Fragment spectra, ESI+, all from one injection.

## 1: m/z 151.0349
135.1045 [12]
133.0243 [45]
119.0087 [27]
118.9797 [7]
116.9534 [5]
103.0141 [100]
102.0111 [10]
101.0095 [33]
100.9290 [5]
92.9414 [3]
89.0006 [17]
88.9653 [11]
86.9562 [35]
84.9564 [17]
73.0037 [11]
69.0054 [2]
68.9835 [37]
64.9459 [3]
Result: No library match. No formula scored well. Losses from the precursor: H2O to 133.0243, CH4O to 119.0087. Observed at 353 s.

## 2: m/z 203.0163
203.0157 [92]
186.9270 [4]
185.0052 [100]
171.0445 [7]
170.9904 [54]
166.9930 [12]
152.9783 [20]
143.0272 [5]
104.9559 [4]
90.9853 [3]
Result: Likely inorganic or metal-containing ion. This scan alone may not settle the call. Observed at 372 s.

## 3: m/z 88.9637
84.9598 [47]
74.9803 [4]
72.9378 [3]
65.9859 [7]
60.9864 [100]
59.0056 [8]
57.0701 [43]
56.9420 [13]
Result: Likely inorganic or metal-containing ion. Observed at 347 s.

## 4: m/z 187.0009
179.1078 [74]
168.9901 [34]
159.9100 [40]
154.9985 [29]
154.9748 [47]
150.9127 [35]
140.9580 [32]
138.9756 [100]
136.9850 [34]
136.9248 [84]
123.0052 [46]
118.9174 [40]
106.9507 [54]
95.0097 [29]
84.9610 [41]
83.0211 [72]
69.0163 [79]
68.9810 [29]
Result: Tentative composition C3H8O7P+. Some main peaks are unassigned, so the spectrum may be mixed. Observed at 352 s.

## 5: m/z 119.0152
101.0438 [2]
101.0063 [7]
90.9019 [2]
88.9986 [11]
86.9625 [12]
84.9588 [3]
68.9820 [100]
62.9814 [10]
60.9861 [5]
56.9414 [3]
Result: Likely inorganic or metal-containing ion. Observed at 331 s.

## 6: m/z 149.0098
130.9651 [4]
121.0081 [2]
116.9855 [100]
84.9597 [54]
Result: Likely inorganic or metal-containing ion. Observed at 349 s.

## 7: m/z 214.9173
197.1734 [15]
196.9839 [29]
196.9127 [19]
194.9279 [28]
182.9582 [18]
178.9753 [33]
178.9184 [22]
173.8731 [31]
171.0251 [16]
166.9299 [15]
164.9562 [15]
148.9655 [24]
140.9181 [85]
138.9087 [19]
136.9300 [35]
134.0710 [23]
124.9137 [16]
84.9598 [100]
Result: Likely inorganic or metal-containing ion. This scan alone may not settle the call. Observed at 350 s.

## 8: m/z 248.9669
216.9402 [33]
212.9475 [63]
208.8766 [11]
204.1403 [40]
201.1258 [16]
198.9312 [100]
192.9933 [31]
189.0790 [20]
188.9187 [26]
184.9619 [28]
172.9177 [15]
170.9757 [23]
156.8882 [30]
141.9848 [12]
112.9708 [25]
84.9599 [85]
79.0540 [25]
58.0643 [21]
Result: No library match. No formula scored well. Losses from the precursor: CH4O to 216.9402. Observed at 372 s.

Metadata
MS platform: 6545 Q-TOF LC/MS
Sample: run type: blank
Data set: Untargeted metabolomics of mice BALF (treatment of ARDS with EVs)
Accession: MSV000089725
